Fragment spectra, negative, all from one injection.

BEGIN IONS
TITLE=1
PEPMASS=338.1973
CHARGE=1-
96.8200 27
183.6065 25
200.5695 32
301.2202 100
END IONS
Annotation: Best ion formula, uncertain: C18H28NO5-. A better scan would help confirm this. Some main peaks are unassigned, so the spectrum may be mixed. Retention 16.3 min. Collision energy 25.

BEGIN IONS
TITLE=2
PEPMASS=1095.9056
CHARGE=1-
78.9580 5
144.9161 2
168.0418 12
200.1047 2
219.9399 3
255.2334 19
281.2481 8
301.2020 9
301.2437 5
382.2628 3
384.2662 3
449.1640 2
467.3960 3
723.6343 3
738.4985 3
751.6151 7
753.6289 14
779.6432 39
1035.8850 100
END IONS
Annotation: Precursor loses C2H4O2 to 1035.8850. Retention 16.3 min. Collision energy 25.

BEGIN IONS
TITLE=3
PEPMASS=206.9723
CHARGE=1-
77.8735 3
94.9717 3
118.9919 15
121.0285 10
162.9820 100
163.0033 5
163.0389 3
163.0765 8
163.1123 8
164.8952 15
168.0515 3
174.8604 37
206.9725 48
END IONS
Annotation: Likely inorganic or metal-containing ion. A better scan would help confirm this. Estimated probability 0.78. The spectrum may be mixed. Retention 16.3 min. Collision energy 25.

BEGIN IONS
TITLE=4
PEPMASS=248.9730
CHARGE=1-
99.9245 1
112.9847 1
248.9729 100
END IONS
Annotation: Likely inorganic or metal-containing ion. A better scan would help confirm this. Estimated probability 0.78. Retention 16.4 min. Collision energy 25.

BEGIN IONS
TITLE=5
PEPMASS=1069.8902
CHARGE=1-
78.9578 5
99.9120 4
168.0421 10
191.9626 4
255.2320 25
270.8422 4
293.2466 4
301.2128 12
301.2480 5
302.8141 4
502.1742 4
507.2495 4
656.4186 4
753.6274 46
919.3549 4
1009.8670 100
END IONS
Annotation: Precursor loses C2H4O2 to 1009.8670. Best ion formula, uncertain: C62H122N2O9P-. Estimated probability 0.50. Retention 16.4 min. Collision energy 25.
Structure candidates for C61H122N2O7P [M+HCOO]-, most likely first: CCCCCCCCCCCCCC=CC(OC(=O)CCCCCCCCCCCCCCC)C(COP(=O)(O)OCC[N+](C)(C)C)NC(=O)CCCCCCCCCCCCCCCCCCCCC (0.07); CCCCCCCCCCCC=CC(OC(=O)CCCCCCCCCCCCCCC)C(COP(=O)(O)OCC[N+](C)(C)C)NC(=O)CCCCCCCCCCCCCCCCCCCCCCC (0.05); not listed (0.88)

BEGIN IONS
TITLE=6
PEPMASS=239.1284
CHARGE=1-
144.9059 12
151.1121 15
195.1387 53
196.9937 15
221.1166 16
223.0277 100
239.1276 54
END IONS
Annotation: Precursor loses CO2 to 195.1387. The spectrum may be mixed. Retention 16.4 min. Collision energy 25.

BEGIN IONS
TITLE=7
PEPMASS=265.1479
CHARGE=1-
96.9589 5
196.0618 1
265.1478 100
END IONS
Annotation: Best ion formula, uncertain: C12H25O4S-. A better scan would help confirm this. Retention 16.4 min. Collision energy 25.

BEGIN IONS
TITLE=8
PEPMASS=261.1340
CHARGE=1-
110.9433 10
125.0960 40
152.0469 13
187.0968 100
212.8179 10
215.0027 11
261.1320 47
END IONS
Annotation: Best ion formula, uncertain: C12H21O6-. Estimated probability 0.51. Retention 16.5 min. Collision energy 25.

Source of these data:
Acquired on: Thermo Q Exactive Plus Orbitrap
Study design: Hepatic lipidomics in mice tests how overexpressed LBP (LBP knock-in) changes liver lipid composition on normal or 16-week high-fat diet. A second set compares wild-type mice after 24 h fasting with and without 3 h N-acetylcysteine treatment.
Method: negative mode, reversed phase C18
Run type: pooled QC
Sample: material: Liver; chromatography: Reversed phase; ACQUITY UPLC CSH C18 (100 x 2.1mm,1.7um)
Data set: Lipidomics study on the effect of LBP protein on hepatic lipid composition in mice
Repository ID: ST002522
